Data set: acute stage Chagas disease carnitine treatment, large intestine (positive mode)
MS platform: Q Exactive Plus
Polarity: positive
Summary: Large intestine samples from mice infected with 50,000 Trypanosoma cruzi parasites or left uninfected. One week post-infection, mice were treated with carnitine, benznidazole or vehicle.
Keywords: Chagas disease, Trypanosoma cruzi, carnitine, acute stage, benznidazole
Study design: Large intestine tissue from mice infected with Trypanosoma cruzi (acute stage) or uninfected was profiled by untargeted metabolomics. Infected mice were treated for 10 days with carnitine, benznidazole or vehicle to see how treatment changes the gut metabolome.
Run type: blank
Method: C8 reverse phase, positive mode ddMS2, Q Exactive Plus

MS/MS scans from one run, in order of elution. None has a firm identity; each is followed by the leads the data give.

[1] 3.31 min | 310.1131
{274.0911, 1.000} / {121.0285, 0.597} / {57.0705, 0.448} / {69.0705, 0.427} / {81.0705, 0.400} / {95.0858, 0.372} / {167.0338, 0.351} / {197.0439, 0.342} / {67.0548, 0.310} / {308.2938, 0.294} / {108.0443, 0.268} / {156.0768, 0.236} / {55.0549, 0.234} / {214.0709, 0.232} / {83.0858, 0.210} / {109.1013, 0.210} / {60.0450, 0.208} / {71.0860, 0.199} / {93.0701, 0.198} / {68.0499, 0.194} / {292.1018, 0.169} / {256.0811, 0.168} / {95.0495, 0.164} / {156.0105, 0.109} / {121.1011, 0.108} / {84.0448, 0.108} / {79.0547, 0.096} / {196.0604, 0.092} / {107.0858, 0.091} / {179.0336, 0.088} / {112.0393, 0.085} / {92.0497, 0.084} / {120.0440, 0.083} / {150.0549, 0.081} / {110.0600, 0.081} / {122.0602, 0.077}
Precursor loses H2O to 292.1018, 3 H2O to 256.0811. Ion C11H20NO9+, likely [M+H]+ of C11H19NO9; structure open.
Candidates for C11H19NO9 [M+H]+, with the chance of each: N-acetylneuraminate, CC(=O)NC1C(O)CC(O)(C(=O)O)OC1C(O)C(O)CO: 30%; Aceneuramic acid, CC(=O)NC(C(O)CC(=O)C(=O)O)C(O)C(O)C(O)CO: 11%; CC(=O)NC(C(O)C(O)CO)C1OC(O)(C(=O)O)CC1O: 9%; CC(=O)NC1C(C(=O)O)OC(C(O)C(O)CO)C(O)C1O: 4%; CC(=O)NC1C(O)CC(O)(C(=O)O)OC(C(O)CO)C1O: 3%; not listed: 43%

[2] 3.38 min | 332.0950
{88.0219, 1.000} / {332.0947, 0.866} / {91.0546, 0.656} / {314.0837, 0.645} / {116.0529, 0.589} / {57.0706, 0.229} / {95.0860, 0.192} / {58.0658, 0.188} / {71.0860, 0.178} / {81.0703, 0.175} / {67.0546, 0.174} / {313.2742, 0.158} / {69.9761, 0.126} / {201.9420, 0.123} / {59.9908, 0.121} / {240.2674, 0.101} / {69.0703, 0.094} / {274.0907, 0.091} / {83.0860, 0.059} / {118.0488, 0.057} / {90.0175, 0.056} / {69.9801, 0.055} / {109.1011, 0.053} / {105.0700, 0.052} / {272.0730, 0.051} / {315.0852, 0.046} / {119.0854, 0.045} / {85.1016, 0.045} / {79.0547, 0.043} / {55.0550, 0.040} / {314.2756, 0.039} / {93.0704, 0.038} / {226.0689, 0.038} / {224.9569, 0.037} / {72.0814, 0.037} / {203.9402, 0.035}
Ion C11H19NNaO9+, likely [M+Na]+ of C11H19NO9; structure open.

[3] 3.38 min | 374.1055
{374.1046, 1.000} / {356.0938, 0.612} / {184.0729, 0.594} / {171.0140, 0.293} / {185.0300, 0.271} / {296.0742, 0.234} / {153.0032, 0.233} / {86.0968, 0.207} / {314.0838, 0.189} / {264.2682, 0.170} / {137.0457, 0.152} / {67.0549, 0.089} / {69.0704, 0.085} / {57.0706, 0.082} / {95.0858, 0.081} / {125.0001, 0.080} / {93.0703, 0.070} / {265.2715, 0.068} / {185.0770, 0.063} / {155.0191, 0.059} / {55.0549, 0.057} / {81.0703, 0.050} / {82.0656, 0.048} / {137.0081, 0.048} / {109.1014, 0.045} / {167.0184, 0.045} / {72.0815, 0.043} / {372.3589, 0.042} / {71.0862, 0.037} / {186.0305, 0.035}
Precursor loses C2H4O2 to 314.0838. Fragments with one fitting formula: 137.0457 C5H5N4O+, 86.0968 C5H12N+, 67.0549 C5H7+.

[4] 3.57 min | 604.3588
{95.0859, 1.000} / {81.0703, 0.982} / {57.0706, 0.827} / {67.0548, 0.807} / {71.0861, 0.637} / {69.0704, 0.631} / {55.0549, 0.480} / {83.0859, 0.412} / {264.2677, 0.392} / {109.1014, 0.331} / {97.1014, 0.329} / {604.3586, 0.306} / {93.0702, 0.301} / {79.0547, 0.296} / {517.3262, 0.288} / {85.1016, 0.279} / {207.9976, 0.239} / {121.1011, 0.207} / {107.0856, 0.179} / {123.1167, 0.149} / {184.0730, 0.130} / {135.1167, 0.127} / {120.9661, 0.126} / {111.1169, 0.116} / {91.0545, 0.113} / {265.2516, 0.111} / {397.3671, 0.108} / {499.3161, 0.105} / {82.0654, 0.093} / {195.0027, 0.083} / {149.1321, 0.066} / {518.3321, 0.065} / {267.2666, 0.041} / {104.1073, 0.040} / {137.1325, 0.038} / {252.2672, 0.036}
A weak lead: LPS 22:0, C28H56NO9P, [M+Na]+. Another ion of the same compound would help confirm this.

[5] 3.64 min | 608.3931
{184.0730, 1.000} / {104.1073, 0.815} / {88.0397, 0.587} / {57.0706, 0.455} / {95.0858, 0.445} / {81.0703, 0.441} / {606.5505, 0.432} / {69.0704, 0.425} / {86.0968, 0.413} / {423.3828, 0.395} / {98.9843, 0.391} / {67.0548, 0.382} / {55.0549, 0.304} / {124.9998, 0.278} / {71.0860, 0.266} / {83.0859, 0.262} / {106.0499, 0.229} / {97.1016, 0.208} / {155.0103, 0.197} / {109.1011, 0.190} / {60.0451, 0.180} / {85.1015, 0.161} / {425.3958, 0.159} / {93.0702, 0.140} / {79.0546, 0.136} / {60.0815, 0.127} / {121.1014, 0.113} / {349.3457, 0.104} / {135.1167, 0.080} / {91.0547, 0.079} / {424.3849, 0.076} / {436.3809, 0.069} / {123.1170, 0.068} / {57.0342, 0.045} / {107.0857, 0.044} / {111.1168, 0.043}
A weak lead: LPS 24:1, C30H58NO9P, [M+H]+.

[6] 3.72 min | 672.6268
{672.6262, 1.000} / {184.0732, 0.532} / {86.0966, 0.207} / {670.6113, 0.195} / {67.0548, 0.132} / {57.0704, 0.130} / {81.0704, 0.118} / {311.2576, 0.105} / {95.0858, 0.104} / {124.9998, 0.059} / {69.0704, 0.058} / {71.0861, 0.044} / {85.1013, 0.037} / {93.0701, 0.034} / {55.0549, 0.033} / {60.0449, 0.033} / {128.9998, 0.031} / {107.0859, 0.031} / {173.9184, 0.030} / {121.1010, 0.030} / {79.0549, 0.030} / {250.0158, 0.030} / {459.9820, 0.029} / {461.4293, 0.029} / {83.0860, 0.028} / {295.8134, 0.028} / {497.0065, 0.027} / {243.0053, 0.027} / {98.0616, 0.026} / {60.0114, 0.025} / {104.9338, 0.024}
Fragments with one fitting formula: 86.0966 C5H12N+, 67.0548 C5H7+, 57.0704 C4H9+.

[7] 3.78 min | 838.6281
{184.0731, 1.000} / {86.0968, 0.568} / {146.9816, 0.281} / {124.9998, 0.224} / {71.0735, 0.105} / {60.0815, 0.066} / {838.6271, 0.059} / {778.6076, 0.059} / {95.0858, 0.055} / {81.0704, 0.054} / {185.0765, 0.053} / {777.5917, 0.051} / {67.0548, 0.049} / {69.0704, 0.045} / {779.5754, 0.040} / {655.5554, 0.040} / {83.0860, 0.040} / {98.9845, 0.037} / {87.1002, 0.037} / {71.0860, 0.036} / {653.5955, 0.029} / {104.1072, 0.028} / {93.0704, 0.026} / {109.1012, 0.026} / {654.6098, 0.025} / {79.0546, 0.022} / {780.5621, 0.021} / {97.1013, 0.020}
Ion formula probably C46H90NNaO8P+. Class: Glycerophospholipids. Another ion of the same compound would help confirm this.

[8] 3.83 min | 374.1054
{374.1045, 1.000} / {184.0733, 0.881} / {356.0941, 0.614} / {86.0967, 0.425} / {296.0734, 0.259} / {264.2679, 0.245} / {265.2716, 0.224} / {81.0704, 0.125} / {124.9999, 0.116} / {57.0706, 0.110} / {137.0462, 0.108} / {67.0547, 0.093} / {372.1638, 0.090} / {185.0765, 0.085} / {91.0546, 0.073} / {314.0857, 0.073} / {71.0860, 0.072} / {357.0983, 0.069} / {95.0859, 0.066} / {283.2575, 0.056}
Fragments with one fitting formula: 86.0967 C5H12N+, 81.0704 C6H9+, 57.0706 C4H9+.

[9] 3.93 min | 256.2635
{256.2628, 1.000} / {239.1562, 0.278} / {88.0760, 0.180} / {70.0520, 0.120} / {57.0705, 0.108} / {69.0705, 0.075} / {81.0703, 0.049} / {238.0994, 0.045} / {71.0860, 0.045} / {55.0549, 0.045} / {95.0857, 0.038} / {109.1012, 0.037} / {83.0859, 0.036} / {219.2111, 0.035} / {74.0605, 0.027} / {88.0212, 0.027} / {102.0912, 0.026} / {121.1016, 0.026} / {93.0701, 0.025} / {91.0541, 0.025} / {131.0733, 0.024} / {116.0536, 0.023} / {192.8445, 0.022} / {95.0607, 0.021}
Ion formula C16H34NO+; adduct and structure open.
Candidates for C16H33NO [M+H]+, with the chance of each: Palmitamide, CCCCCCCCCCCCCCCC(N)=O: 22%; not listed: 78%

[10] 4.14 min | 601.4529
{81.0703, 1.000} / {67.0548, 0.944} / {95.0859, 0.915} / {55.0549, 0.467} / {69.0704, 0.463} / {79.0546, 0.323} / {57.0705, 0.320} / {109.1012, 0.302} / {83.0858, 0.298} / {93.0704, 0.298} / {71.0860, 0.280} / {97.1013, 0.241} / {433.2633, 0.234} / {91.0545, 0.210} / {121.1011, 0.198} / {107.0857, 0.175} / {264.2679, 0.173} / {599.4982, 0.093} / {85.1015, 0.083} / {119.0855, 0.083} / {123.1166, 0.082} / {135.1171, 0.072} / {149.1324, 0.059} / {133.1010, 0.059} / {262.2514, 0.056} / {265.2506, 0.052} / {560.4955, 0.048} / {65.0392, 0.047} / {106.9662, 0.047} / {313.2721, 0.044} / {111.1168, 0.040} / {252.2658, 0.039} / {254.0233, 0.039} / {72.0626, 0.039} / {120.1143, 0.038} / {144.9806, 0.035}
Fragments with one fitting formula: 95.0859 C7H11+, 81.0703 C6H9+, 67.0548 C5H7+.

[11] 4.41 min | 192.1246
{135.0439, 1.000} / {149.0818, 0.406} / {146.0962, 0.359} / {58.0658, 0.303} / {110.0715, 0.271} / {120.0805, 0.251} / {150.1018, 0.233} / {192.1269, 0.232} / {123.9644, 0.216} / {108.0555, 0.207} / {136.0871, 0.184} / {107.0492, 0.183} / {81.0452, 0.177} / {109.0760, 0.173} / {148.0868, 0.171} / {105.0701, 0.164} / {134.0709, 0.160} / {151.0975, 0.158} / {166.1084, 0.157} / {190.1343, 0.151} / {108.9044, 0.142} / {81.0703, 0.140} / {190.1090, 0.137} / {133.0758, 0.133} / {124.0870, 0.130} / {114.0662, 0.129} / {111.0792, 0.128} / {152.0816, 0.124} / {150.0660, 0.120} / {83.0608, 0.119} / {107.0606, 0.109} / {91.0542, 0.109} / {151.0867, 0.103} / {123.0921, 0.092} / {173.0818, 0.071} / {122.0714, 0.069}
Ion formula C9H14N5+; adduct and structure open. Another ion of the same compound would help confirm this.

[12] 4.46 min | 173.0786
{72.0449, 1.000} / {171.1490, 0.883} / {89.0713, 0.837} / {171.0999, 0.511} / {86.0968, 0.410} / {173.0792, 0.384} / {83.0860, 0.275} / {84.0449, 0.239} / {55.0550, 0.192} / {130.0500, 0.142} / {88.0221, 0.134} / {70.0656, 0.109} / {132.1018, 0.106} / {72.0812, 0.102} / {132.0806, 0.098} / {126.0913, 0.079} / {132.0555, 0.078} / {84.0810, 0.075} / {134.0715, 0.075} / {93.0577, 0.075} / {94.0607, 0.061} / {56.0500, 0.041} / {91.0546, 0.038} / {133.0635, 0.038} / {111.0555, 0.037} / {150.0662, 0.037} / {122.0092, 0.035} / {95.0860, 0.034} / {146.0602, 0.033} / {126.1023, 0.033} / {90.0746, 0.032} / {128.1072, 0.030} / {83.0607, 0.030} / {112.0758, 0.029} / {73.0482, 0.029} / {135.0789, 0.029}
Fragments with one fitting formula: 134.0715 C7H8N3+, 130.0500 C5H8NO3+, 70.0656 C4H8N+.

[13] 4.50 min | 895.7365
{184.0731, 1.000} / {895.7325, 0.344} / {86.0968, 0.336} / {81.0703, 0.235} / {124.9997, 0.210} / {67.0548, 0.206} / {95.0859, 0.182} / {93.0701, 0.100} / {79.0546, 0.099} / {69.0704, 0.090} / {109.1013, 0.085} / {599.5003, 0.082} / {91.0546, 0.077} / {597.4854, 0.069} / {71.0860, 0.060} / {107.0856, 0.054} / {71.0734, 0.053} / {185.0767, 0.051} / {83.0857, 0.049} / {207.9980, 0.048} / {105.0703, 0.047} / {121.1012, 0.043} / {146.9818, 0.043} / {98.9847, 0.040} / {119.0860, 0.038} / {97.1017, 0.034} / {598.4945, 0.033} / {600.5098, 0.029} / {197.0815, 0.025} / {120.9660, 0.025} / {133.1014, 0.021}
Fragments with one fitting formula: 86.0968 C5H12N+, 81.0703 C6H9+, 67.0548 C5H7+.

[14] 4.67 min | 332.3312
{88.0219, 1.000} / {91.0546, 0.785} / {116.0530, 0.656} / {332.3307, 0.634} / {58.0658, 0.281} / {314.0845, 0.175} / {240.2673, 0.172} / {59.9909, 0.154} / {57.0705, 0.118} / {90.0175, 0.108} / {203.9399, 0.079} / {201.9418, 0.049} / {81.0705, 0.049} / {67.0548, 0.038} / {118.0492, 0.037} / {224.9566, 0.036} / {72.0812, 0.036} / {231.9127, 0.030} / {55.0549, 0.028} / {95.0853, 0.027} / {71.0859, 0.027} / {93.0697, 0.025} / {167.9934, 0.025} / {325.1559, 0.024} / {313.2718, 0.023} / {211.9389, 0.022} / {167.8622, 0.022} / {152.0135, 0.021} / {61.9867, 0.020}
Likely Benzyl-dimethyl-tetradecylammonium, CCCCCCCCCCCCCC[N+](C)(C)Cc1ccccc1 or a close isomer (C23H42N, [M]+).

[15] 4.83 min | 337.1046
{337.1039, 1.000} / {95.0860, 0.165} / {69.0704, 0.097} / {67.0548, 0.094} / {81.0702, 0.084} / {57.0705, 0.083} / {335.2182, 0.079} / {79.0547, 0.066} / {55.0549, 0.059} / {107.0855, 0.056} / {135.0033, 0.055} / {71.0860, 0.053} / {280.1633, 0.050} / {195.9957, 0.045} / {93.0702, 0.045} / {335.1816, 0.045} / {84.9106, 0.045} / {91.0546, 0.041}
Ion formula probably C18H18NaO5+. A better scan would help confirm this.

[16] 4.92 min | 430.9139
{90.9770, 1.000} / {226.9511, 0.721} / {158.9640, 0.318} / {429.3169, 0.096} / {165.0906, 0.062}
Probably not a sample metabolite as such: salt cluster ion, C6H6O12Na7+.
